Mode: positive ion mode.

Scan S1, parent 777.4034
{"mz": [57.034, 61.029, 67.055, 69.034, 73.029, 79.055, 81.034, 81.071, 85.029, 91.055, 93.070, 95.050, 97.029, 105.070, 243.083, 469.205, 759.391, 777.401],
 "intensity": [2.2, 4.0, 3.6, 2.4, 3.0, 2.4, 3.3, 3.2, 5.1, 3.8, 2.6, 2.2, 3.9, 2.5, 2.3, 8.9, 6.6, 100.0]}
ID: Losses from the precursor: H2O to 759.391. Small ions: 105.070 C8H9+, 97.029 C5H5O2+, 93.070 C7H9+, 91.055 C7H7+. Commonly read as 91.055 (benzyl or tropylium), though other structures fit. Formula: undetermined. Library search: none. Collision energy 27.5.

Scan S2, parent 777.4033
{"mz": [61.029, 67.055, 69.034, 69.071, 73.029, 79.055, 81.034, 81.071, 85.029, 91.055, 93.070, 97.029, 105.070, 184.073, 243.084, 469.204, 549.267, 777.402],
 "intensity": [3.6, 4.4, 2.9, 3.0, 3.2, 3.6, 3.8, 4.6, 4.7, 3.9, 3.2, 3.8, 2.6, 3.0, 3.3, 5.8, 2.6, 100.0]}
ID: Small ions: 105.070 C8H9+, 97.029 C5H5O2+, 93.070 C7H9+, 91.055 C7H7+. Commonly read as 91.055 (benzyl or tropylium), though other structures fit. Formula: undetermined. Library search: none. Collision energy 27.5.

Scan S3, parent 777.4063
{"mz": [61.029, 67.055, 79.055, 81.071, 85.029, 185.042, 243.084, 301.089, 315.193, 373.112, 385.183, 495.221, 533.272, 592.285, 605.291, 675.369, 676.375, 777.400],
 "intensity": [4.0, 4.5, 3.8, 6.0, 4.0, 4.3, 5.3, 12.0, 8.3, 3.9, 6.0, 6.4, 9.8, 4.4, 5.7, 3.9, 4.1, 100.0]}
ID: Formula: undetermined. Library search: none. Collision energy 27.5.

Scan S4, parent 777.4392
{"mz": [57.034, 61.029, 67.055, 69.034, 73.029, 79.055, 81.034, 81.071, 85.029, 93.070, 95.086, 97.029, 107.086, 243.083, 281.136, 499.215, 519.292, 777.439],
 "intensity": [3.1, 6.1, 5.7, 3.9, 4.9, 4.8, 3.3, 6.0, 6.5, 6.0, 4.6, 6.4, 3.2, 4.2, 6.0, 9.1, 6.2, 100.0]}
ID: Best ion formula, uncertain: C40H66NaO13+. The call may need more than this one scan. Collision energy 27.5.
Peak assignments: 57.034 C3H5O+ | 61.029 C2H5O2+ | 67.055 C5H7+ | 69.034 C4H5O+ | 73.029 C3H5O2+ | 79.055 C6H7+ | 81.034 C5H5O+ | 81.071 C6H9+ | 85.029 C4H5O2+ | 93.070 C7H9+ | 95.086 C7H11+ | 97.029 C5H5O2+ | 107.086 C8H11+ | 243.083 C9H16NaO6+ | 281.136 C13H22NaO5+ | 499.215 C22H36NaO11+ | 519.292 C27H44NaO8+ | 777.439 C40H66NaO13+ precursor

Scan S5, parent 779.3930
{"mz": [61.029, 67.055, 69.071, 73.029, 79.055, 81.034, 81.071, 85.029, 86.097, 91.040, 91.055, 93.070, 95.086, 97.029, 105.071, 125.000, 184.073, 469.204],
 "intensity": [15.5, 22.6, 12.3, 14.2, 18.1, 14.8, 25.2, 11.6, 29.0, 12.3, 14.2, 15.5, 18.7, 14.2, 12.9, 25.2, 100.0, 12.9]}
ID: Small ions: 97.029 C5H5O2+, 93.070 C7H9+, 91.055 C7H7+, 79.055 C6H7+. Formula: undetermined. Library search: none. Collision energy 27.5.

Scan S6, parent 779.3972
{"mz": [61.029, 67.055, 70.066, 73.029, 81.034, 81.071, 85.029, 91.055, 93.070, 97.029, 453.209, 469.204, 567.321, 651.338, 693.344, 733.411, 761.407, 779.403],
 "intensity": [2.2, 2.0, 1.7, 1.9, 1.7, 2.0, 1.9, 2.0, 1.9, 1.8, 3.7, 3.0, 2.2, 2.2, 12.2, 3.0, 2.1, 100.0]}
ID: Small ions: 93.070 C7H9+, 91.055 C7H7+, 81.071 C6H9+. Commonly read as 91.055 (benzyl or tropylium), though other structures fit. Formula: undetermined. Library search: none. Collision energy 27.5.

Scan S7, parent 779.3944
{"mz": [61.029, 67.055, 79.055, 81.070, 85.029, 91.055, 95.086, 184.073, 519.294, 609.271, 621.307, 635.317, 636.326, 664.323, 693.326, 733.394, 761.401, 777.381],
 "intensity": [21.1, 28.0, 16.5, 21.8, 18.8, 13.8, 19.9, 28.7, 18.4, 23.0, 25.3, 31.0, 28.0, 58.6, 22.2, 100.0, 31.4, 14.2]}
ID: Small ions: 95.086 C7H11+, 85.029 C4H5O2+, 81.070 C6H9+. Formula: undetermined. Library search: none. Collision energy 27.5.

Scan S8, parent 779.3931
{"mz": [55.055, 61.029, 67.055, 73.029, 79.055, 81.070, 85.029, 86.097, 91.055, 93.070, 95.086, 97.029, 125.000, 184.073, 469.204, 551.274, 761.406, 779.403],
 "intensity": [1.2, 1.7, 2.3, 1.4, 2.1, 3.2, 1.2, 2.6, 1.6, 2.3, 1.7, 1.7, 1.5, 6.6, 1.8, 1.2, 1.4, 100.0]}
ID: Small ions: 95.086 C7H11+, 93.070 C7H9+, 86.097 C5H12N+, 81.070 C6H9+. Formula: undetermined. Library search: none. Collision energy 27.5.

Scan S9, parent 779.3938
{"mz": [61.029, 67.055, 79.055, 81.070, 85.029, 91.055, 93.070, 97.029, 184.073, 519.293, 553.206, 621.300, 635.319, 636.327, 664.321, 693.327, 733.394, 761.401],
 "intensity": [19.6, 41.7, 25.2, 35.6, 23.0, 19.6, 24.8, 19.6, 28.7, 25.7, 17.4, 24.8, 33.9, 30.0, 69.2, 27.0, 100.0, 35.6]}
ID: Small ions: 97.029 C5H5O2+, 93.070 C7H9+, 91.055 C7H7+, 81.070 C6H9+. Commonly read as 91.055 (benzyl or tropylium), though other structures fit. Formula: undetermined. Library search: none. Collision energy 27.5.

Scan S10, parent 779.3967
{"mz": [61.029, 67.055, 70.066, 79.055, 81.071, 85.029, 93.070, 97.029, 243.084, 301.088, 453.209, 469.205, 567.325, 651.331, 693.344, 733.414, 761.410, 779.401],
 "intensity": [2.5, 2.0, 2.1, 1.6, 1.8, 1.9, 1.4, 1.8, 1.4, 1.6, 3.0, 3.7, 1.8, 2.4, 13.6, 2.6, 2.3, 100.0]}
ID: Small ions: 97.029 C5H5O2+, 93.070 C7H9+, 85.029 C4H5O2+, 79.055 C6H7+. Formula: undetermined. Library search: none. Collision energy 27.5.

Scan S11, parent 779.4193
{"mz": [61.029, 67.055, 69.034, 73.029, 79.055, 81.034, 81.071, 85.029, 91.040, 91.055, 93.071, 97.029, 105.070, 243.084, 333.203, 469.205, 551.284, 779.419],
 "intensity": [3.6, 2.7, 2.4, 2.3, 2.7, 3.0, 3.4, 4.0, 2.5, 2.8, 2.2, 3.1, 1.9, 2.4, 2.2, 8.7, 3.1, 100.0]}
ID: Small ions: 105.070 C8H9+, 97.029 C5H5O2+, 91.055 C7H7+. Commonly read as 91.055 (benzyl or tropylium), though other structures fit. Formula: undetermined. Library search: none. Collision energy 27.5.

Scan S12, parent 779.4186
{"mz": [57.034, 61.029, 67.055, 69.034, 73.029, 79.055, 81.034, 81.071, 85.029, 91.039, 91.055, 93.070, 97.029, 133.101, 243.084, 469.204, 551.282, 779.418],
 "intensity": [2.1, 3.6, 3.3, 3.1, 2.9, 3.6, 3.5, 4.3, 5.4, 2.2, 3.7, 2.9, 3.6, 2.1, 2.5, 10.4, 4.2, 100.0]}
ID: Small ions: 133.101 C10H13+, 97.029 C5H5O2+, 93.070 C7H9+, 91.055 C7H7+, 91.039 C3H7O3+, 85.029 C4H5O2+, 81.034 C5H5O+. Commonly read as 91.055 (benzyl or tropylium), though other structures fit. Formula: undetermined. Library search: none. Collision energy 27.5.

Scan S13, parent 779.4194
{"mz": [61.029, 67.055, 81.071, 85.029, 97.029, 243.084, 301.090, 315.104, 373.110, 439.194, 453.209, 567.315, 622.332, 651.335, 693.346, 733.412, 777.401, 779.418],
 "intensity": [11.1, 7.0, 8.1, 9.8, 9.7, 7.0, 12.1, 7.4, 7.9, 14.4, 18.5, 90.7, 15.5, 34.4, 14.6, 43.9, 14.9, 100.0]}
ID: Best ion formula, uncertain: C39H64NaO14+. Collision energy 27.5.
Ranked candidates for C39H64O14 [M+Na]+: Anemarrhenasaponin a2, CC1CCC2(OC1)OC1CC3C4CCC5CC(OC6OC(CO)C(O)C(O)C6OC6OC(CO)C(O)C(O)C6O)C(O)CC5(C)C4CCC3(C)C1C2C: 0.14 | C=C(CCC1(O)OC2CC3C4CCC5CC(O)CC(OC6OC(C)C(O)C(O)C6O)C5(C)C4CCC3(C)C2C1C)COC1OC(CO)C(O)C(O)C1O: 0.09 | CC1CCC2(OC1)OC1C(O)C3C4CCC5CC(OC6OC(CO)C(O)C(O)C6OC6OC(CO)C(O)C(O)C6O)CCC5(C)C4CCC3(C)C1C2C: 0.04 | not listed: 0.73
Peak assignments: 61.029 C2H5O2+ | 67.055 C5H7+ | 81.071 C6H9+ | 85.029 C4H5O2+ | 97.029 C5H5O2+ | 243.084 C9H16NaO6+ | 301.090 C11H18NaO8+ | 315.104 C12H20NaO8+ | 373.110 C14H22NaO10+ | 439.194 C20H32NaO9+ | 453.209 C21H34NaO9+ | 622.332 C31H51NaO11+• | 651.335 C32H52NaO12+ | 693.346 C34H54NaO13+ (C5H10O lost) | 733.412 C38H62NaO12+ (CH2O2 lost) | 779.418 C39H64NaO14+ precursor

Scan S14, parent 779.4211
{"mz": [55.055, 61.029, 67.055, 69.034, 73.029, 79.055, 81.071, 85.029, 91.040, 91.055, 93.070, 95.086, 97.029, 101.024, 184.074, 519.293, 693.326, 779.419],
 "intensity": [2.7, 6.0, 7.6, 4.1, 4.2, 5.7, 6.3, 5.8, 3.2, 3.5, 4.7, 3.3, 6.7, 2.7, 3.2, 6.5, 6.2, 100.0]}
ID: Small ions: 101.024 C4H5O3+, 97.029 C5H5O2+, 95.086 C7H11+, 93.070 C7H9+, 91.055 C7H7+, 85.029 C4H5O2+. Commonly read as 91.055 (benzyl or tropylium), though other structures fit. Formula: undetermined. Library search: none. Collision energy 27.5.

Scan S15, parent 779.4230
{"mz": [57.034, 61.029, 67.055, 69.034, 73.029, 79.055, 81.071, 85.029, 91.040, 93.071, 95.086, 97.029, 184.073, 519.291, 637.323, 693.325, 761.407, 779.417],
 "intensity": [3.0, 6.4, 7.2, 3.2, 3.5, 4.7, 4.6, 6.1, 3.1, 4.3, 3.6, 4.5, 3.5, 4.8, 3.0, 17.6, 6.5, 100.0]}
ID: Small ions: 97.029 C5H5O2+, 95.086 C7H11+. Formula: undetermined. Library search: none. Collision energy 27.5.

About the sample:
Species named by the depositors: Bergenia purpurascens
Instrument: Q Exactive
Data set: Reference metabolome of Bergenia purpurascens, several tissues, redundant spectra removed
